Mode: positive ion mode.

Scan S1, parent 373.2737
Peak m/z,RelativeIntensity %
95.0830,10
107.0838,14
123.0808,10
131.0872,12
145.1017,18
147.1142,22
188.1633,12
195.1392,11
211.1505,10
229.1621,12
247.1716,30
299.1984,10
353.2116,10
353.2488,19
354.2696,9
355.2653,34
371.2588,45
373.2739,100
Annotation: Ion formula probably C24H37O3+. Retention 4.3 min.

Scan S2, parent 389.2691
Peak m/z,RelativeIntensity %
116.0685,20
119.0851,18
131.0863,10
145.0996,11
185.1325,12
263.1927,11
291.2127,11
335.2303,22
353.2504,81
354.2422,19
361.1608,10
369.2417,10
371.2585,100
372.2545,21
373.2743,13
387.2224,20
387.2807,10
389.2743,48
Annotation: Likely formula C24H36O4 ([M+H]+, ion C24H37O4+). Retention 4.3 min.

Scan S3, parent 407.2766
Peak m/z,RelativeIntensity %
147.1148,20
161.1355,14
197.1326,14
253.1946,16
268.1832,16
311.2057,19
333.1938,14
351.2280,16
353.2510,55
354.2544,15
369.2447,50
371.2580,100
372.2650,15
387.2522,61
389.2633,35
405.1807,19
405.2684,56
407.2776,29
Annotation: Losses from the precursor: H2O to 389.2633. No formula scored well. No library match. Retention 4.3 min.

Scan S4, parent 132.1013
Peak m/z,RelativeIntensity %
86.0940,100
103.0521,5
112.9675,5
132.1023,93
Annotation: Ion formula probably C6H14NO2+. Retention 4.4 min.

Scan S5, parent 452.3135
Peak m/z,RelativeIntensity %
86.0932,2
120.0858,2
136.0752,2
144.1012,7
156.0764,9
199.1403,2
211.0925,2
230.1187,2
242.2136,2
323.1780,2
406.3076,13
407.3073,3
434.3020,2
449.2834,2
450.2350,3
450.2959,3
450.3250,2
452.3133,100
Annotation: Ion formula probably C24H42N3O5+. Retention 4.4 min.
Peaks: 136.0752 C8H10NO+; 144.1012 C7H14NO2+; 156.0764 C6H10N3O2+; 230.1187 C14H16NO2+; 406.3076 C23H40N3O3+ (CH2O2 lost); 434.3020 C24H40N3O4+ (H2O lost); 452.3133 C24H42N3O5+ (precursor)

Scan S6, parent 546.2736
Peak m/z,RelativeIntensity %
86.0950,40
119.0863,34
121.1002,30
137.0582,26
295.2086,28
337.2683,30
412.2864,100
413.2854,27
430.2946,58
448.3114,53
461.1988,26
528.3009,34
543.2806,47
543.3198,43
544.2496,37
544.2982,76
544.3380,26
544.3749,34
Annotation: Ion formula probably C26H44NO9S+. This scan alone may not settle the call. Retention 4.4 min.

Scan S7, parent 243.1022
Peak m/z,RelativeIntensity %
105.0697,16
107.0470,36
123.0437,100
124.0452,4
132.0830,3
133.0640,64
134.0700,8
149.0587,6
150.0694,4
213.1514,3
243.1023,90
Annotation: Likely formula C15H14O3 ([M+H]+, ion C15H15O3+). This scan alone may not settle the call. Retention 4.4 min.
Ranked candidates for C15H14O3 [M+H]+: Equol, Oc1ccc(C2COc3cc(O)ccc3C2)cc1, p=0.19; 2-(2-hydroxyphenyl)-3,4-dihydro-2H-chromen-7-ol, Oc1ccc2c(c1)OC(c1ccccc1O)CC2, p=0.03; other, p=0.78
Peaks: 105.0697 C8H9+ (C7H6O3 lost); 123.0437 C7H7O2+ (C8H8O lost); 133.0640 C9H9O+ (C6H6O2 lost); 149.0587 C9H9O2+ (C6H6O lost); 243.1023 C15H15O3+ (precursor)

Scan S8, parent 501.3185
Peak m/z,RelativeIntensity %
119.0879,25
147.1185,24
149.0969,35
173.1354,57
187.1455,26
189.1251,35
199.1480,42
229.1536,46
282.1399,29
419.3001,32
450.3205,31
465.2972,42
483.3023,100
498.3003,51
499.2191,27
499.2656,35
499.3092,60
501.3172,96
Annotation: Ion formula probably C30H45O6+. This scan alone may not settle the call. Retention 4.4 min.

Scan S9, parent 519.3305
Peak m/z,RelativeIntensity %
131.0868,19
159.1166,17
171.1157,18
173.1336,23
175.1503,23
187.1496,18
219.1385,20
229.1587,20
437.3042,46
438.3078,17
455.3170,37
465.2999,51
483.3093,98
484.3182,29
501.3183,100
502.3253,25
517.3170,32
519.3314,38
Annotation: Losses from the precursor: H2O to 501.3183, 2 H2O to 483.3093, 3 H2O to 465.2999. By mass alone: 173.1336 C13H17+, 159.1166 C12H15+. No formula scored well. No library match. Retention 4.4 min.

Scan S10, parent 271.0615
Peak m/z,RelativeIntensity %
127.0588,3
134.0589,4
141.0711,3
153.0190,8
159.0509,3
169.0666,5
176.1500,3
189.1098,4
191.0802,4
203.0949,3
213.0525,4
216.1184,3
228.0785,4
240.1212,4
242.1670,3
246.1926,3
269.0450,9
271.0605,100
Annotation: Ion formula probably C15H11O5+. Retention 4.5 min.

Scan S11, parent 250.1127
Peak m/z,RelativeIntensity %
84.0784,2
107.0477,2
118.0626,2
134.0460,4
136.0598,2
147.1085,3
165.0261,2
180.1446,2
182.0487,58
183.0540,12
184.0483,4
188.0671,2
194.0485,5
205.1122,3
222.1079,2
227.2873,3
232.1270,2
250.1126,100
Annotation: Tentatively N-(3-methylbut-2-enyl)-2-methylsulfanyl-7H-purin-6-amine, CSc1nc(NCC=C(C)C)c2[nH]cnc2n1 (C11H15N5S, [M+H]+). This scan alone may not settle the call. Retention 4.5 min.
Ranked candidates for C11H15N5S [M+H]+: N-(3-methylbut-2-enyl)-2-methylsulfanyl-7H-purin-6-amine, CSc1nc(NCC=C(C)C)c2[nH]cnc2n1, p=0.54; other, p=0.46
Peaks: 134.0460 C5H4N5+ (C6H12S lost); 182.0487 C6H8N5S+ (C5H8 lost); 194.0485 C7H8N5S+ (C4H8 lost); 250.1126 C11H16N5S+ (precursor)

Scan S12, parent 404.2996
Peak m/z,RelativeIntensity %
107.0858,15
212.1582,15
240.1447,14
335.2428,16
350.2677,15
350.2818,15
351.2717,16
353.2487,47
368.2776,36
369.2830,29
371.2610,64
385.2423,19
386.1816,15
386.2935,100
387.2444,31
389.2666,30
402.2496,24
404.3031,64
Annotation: Losses from the precursor: 2 H2O to 368.2776, 3 H2O to 350.2677. By mass alone: 107.0858 C8H11+. No formula scored well. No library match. Retention 4.5 min.

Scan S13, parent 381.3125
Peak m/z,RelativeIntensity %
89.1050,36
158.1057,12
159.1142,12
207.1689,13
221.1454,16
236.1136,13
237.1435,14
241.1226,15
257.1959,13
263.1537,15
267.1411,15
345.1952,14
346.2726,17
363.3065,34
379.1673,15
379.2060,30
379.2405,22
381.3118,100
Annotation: Ion formula probably C22H41N2O3+. Retention 4.5 min.

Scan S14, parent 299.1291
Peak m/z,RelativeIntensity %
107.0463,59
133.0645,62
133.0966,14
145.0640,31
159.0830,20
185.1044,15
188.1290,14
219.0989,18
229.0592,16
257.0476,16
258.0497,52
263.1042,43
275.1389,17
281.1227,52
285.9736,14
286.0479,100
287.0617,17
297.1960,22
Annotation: Composition C18H19O4+; not identified further. Much of the strong signal is not assigned to this ion. Retention 4.6 min.

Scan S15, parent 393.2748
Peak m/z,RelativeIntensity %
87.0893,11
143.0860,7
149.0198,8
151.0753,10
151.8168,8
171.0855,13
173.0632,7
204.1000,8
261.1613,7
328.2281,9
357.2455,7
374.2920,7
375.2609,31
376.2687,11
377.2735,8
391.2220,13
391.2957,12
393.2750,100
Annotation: Ion formula probably C22H37N2O4+. This scan alone may not settle the call. Retention 4.6 min.

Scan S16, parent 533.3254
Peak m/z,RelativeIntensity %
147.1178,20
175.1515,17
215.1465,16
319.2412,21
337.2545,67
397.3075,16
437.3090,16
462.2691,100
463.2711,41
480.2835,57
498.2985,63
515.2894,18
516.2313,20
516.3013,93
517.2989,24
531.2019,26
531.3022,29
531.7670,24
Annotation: [M+NH4]+ of C26H45NO7S; probably Taurocholic acid, CC(CCC(=O)NCCS(=O)(=O)O)C1CCC2C3C(O)CC4CC(O)CCC4(C)C3CC(O)C12C or a near isomer. Class: Steroids and steroid derivatives. Retention 4.6 min.
Ranked candidates for C26H45NO7S [M+NH4]+: Taurocholic acid, CC(CCC(=O)NCCS(=O)(=O)O)C1CCC2C3C(O)CC4CC(O)CCC4(C)C3CC(O)C12C, p=0.46; taurohyocholic acid, CC(CCC(=O)NCCS(=O)(=O)O)C1CCC2C3C(O)C(O)C4CC(O)CCC4(C)C3CCC12C, p=0.09; CC(CCC(=O)NCCS(=O)(=O)O)C1CCC2C3CC(O)C4CC(O)CCC4(C)C3CC(O)C12C, p=0.08; CC12CCC3C(CCC4CCC(O)C(O)C43C)C1CCC2C(CO)CCC(=O)NCCS(=O)(=O)O, p=0.04; other, p=0.33
Peaks: 147.1178 C11H15+; 175.1515 C10H23S+; 215.1465 C12H23OS+; 397.3075 C22H41N2O4+ (C4H8O3S lost); 462.2691 C26H40NO4S+ (H9NO3 lost); 515.2894 C26H45NO7S+•; 516.3013 C26H46NO7S+ (NH3 lost)

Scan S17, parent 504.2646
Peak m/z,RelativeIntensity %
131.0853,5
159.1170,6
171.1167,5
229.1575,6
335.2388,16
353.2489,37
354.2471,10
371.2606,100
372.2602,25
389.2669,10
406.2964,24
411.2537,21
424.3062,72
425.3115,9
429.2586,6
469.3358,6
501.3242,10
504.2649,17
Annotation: Ion formula probably C24H42NO8S+. This scan alone may not settle the call. Retention 4.6 min.
Peaks: 131.0853 C10H11+; 159.1170 C12H15+; 171.1167 C13H15+; 229.1575 C16H21O+; 335.2388 C21H35OS+ (C3H7NO7 lost); 353.2489 C21H37O2S+ (C3H5NO6 lost); 371.2606 C21H39O3S+ (C3H3NO5 lost); 406.2964 C24H40NO4+ (H2O4S lost); 411.2537 C23H39O4S+ (CH3NO4 lost); 424.3062 C24H42NO5+ (SO3 lost); 504.2649 C24H42NO8S+ (precursor)

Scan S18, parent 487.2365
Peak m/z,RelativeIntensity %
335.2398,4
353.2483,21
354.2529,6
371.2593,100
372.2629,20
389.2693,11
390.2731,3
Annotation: Likely formula C24H38O8S ([M+H]+, ion C24H39O8S+). Class: Steroids and steroid derivatives. Retention 4.6 min.
Ranked candidates for C24H38O8S [M+H]+: CC(CCC(=O)O)C1CCC2C3C(OS(=O)(=O)O)CC4CC(=O)CCC4(C)C3CC(O)C12C, p=0.32; CC(CCC(=O)O)C1CCC2C3C(O)CC4CC(=O)CCC4(C)C3CC(OS(=O)(=O)O)C12C (in silico), p=0.04; CC(CCC(=O)O)C1CCC2C3C(O)C=C4CC(OS(=O)(=O)O)CCC4(C)C3CC(O)C12C (in silico), p=0.03; other, p=0.61
Peaks: 371.2593 C21H39O3S+ (C3O5 lost); 389.2693 C24H37O4+ (H2O4S lost)

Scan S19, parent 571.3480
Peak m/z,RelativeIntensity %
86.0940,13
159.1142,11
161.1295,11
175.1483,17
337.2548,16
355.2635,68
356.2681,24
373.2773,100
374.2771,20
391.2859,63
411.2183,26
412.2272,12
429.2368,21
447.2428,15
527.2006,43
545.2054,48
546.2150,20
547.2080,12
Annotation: Composition C30H51O10+; not identified further. This scan alone may not settle the call. Much of the strong signal is not assigned to this ion. Retention 4.7 min.

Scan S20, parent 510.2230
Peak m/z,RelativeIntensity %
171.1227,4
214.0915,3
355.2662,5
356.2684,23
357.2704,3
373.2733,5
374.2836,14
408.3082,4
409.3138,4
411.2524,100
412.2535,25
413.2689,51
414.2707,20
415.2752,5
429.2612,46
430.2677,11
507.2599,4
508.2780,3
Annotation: Likely formula C24H38O8S ([M+Na]+, ion C24H38NaO8S+). What was isolated is the M+1 isotope of that ion. Retention 4.7 min.

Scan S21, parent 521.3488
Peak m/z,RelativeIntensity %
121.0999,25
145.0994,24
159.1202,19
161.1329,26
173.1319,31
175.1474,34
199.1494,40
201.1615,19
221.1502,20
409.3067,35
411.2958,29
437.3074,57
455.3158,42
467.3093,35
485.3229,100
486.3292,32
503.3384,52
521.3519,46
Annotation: Tentatively Platicodigenin, CC1(C)CCC2(C(=O)O)C(O)CC3(C)C(=CCC4C5(C)CC(O)C(O)C(CO)(CO)C5CCC43C)C2C1 or a related isomer (C30H48O7, [M+H]+). Retention 4.8 min.

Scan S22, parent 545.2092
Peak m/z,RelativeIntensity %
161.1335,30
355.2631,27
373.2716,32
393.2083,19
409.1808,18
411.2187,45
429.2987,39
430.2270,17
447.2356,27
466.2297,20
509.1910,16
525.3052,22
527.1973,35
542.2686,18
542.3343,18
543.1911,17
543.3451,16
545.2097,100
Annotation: Losses from the precursor: H2O to 527.1973. By mass alone: 161.1335 C12H17+. No formula scored well. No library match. Retention 4.8 min.

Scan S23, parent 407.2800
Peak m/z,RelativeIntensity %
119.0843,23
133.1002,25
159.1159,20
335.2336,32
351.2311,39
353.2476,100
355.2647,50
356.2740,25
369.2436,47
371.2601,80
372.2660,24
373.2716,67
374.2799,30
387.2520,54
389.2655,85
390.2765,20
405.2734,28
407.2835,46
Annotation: Likely formula C24H38O5 ([M+H]+, ion C24H39O5+). Retention 4.8 min.

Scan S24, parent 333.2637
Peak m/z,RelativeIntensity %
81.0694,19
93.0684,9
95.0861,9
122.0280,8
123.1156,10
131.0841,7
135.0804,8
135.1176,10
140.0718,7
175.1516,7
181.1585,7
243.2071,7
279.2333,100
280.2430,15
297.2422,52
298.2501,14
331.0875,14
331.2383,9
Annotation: Likely formula C18H36O5 ([M+H]+, ion C18H37O5+). Class: Fatty Acyls. Retention 4.8 min.
Peaks: 81.0694 C6H9+; 95.0861 C7H11+; 135.0804 C9H11O+ (C9H26O4 lost); 135.1176 C10H15+ (C8H22O5 lost); 181.1585 C12H21O+ (C6H16O4 lost); 279.2333 C18H31O2+ (3 H2O lost); 297.2422 C18H33O3+ (2 H2O lost)

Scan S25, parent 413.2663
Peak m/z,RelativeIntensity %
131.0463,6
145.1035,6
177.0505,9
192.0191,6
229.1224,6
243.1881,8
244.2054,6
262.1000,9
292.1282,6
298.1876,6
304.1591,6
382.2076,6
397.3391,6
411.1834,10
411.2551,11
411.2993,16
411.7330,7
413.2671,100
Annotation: Ion formula probably C24H38NaO4+. This scan alone may not settle the call. Retention 4.8 min.

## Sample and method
Species: Mus musculus
Instrument: maXis
Study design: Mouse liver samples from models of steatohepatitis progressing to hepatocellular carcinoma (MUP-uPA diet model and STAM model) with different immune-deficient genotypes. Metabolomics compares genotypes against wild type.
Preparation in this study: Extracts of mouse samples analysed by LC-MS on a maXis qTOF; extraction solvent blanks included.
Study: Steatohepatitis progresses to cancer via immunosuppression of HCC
Tags: HCC, NAFLD, NASH
